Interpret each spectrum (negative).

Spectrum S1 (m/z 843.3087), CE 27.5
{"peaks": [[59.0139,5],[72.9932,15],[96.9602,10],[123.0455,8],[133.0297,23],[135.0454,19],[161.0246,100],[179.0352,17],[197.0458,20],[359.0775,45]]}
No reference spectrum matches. Formula: undetermined. Fragments with one fitting formula: 123.0455 C7H7O2-, 72.9932 C2HO3-.

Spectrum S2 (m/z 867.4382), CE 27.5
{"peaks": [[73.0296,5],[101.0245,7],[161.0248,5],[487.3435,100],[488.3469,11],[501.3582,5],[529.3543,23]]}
[M-H]- of C44H68O17; probably CC1(C)CCC2(C(=O)OC3OC(CO)C(O)C(O)C3O)CCC3(C)C(=CCC4C5(C)CC(O)C(OC6OCC(O)C(OC(=O)CC(=O)O)C6O)C(C)(CO)C5CCC43C)C2C1 or a near isomer.
Possible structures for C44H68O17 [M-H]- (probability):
  CC1(C)CCC2(C(=O)OC3OC(CO)C(O)C(O)C3O)CCC3(C)C(=CCC4C5(C)CC(O)C(OC6OCC(O)C(OC(=O)CC(=O)O)C6O)C(C)(CO)C5CCC43C)C2C1 (0.22)
  other (0.78)
Peak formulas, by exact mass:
  73.0296 C3H5O2-
  101.0245 C4H5O3-
  161.0248 C9H5O3-
  487.3435 C30H47O5-
  501.3582 C31H49O5-
  529.3543 C32H49O6-

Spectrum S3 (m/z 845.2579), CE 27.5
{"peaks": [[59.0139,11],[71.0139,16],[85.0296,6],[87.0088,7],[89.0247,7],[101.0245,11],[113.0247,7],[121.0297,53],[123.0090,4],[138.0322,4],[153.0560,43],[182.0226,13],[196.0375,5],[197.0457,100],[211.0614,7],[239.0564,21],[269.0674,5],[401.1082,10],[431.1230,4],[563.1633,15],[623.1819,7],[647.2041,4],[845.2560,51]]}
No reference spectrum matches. Formula: undetermined. Fragments with one fitting formula: 153.0560 C8H9O3-, 113.0247 C5H5O3-, 101.0245 C4H5O3-, 89.0247 C3H5O3-, 87.0088 C3H3O3-, 85.0296 C4H5O2-, 71.0139 C3H3O2-, 59.0139 C2H3O2-.

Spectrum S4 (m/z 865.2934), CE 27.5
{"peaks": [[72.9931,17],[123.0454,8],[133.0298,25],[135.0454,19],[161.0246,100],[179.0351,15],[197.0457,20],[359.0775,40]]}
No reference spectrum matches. Formula: undetermined. Fragments with one fitting formula: 123.0454 C7H7O2-, 72.9931 C2HO3-.

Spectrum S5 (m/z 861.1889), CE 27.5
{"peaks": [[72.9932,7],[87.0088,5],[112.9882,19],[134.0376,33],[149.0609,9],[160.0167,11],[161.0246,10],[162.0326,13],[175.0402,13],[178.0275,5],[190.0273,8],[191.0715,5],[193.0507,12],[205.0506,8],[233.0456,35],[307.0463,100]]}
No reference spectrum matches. Formula: undetermined. Fragments with one fitting formula: 87.0088 C3H3O3-, 72.9932 C2HO3-.

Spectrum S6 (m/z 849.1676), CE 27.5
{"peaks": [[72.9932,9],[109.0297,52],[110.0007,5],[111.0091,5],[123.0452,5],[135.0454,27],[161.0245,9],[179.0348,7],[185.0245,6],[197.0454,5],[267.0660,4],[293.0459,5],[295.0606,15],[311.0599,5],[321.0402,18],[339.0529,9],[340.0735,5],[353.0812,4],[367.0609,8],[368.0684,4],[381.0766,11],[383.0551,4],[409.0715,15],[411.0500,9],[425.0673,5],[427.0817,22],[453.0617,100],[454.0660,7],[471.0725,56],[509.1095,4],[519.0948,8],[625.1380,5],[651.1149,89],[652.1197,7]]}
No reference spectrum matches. Formula: undetermined. Fragments with one fitting formula: 111.0091 C5H3O3-, 109.0297 C6H5O2-, 72.9932 C2HO3-.

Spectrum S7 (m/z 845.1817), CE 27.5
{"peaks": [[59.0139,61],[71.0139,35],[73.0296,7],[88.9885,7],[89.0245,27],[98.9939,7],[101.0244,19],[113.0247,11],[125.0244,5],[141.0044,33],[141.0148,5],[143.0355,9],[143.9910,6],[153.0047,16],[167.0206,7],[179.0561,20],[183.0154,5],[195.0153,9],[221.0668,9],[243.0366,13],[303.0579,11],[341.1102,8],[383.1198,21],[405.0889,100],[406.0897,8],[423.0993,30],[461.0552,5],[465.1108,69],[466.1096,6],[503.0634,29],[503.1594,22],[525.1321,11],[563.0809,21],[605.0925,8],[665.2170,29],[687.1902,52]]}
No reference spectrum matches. Formula: undetermined. Fragments with one fitting formula: 143.0355 C6H7O4-, 113.0247 C5H5O3-, 101.0244 C4H5O3-, 89.0245 C3H5O3-, 73.0296 C3H5O2-, 71.0139 C3H3O2-, 59.0139 C2H3O2-. Possible markers: 89.0245 (lactate).

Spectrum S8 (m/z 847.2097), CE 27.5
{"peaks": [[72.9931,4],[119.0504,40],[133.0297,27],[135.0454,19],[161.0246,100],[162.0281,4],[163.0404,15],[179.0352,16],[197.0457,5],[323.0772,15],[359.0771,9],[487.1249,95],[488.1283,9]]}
Ion formula probably C42H39O19-.
Peak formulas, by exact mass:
  72.9931 C2HO3-
  119.0504 C8H7O-
  133.0297 C8H5O2-
  135.0454 C8H7O2-
  161.0246 C9H5O3-
  163.0404 C9H7O3-
  179.0352 C9H7O4-
  197.0457 C9H9O5-
  323.0772 C15H15O8-
  359.0771 C18H15O8-
  487.1249 C24H23O11-

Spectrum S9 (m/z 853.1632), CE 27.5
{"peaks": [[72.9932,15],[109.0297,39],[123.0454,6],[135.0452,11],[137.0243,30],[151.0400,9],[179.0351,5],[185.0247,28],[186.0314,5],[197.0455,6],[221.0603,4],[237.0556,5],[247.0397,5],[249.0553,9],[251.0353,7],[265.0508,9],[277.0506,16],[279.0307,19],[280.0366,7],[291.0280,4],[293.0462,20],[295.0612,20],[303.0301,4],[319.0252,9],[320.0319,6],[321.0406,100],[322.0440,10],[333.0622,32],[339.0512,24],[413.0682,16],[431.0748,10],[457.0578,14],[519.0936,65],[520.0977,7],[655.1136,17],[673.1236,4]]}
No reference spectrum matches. Formula: undetermined. Fragments with one fitting formula: 123.0454 C7H7O2-, 109.0297 C6H5O2-, 72.9932 C2HO3-.

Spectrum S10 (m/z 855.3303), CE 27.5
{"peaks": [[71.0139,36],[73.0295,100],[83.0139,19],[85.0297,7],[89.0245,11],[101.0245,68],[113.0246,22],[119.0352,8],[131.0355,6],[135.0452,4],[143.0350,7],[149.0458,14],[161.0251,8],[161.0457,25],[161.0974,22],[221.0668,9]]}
Ion formula probably C40H55O20-.
Peak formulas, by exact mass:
  71.0139 C3H3O2-
  73.0295 C3H5O2-
  83.0139 C4H3O2-
  85.0297 C4H5O2-
  89.0245 C3H5O3-
  101.0245 C4H5O3-
  113.0246 C5H5O3-
  119.0352 C4H7O4-
  131.0355 C5H7O4-
  135.0452 C8H7O2-
  143.0350 C6H7O4-
  149.0458 C5H9O5-
  161.0251 C9H5O3-
  161.0457 C6H9O5-
  161.0974 C11H13O-
  221.0668 C8H13O7-

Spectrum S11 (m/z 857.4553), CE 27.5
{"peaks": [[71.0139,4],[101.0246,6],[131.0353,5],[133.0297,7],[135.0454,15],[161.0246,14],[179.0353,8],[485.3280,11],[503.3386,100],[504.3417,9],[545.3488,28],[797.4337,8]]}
Likely formula C41H66O15 ([M+CH3COO]-, ion C43H69O17-).
Possible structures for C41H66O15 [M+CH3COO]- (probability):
  CC1CCC2(C(=O)OC3OC(CO)C(O)C(O)C3OC3OCC(O)(CO)C3O)CCC3(C)C(=CCC4C5(C)CC(O)C(O)C(C)(CO)C5CCC43C)C2C1(C)O (0.10)
  other (0.90)
Peak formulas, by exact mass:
  71.0139 C3H3O2-
  101.0246 C4H5O3-
  131.0353 C5H7O4-
  133.0297 C8H5O2-
  135.0454 C8H7O2-
  161.0246 C9H5O3-
  179.0353 C9H7O4-
  485.3280 C30H45O5-
  503.3386 C30H47O6-
  545.3488 C32H49O7-
  797.4337 C41H65O15- (C2H4O2 lost)

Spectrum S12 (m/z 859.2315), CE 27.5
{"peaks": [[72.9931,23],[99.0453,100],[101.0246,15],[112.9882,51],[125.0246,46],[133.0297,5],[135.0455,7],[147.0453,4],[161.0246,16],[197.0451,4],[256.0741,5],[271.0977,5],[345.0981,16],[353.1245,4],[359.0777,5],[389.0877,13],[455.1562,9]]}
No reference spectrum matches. Formula: undetermined. Fragments with one fitting formula: 125.0246 C6H5O3-, 101.0246 C4H5O3-, 99.0453 C5H7O2-, 72.9931 C2HO3-.

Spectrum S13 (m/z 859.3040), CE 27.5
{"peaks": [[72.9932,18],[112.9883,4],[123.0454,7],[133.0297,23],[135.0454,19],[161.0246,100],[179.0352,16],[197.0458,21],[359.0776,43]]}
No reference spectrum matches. Formula: undetermined. Fragments with one fitting formula: 123.0454 C7H7O2-, 72.9932 C2HO3-.

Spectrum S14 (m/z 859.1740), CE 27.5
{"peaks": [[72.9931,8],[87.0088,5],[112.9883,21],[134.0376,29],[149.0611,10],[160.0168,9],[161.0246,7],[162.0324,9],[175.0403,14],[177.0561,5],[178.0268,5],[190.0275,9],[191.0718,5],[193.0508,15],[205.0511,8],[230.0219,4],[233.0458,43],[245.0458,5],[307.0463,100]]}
Ion formula probably C42H35O20-.
Peak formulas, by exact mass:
  72.9931 C2HO3-
  87.0088 C3H3O3-
  112.9883 C4HO4-
  134.0376 C8H6O2-•
  149.0611 C9H9O2-
  161.0246 C9H5O3-
  175.0403 C10H7O3-
  177.0561 C10H9O3-
  191.0718 C11H11O3-
  193.0508 C10H9O4-
  205.0511 C11H9O4-
  233.0458 C12H9O5-
  245.0458 C13H9O5-
  307.0463 C14H11O8-

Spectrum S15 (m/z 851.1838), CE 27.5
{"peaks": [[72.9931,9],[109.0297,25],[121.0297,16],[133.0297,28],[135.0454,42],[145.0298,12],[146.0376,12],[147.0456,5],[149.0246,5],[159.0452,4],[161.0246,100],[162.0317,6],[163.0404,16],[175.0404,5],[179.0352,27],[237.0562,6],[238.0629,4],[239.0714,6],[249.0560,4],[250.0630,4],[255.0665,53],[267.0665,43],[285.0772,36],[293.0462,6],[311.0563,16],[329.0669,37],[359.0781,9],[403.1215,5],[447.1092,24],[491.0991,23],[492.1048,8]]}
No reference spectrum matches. Formula: undetermined. Fragments with one fitting formula: 109.0297 C6H5O2-, 72.9931 C2HO3-.

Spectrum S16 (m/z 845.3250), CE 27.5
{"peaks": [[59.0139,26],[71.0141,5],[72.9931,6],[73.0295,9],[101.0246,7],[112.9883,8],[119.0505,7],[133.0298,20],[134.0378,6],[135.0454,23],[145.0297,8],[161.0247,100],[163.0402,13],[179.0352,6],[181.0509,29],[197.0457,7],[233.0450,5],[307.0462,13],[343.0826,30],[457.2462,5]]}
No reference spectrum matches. Formula: undetermined. Fragments with one fitting formula: 101.0246 C4H5O3-, 73.0295 C3H5O2-, 72.9931 C2HO3-, 59.0139 C2H3O2-.
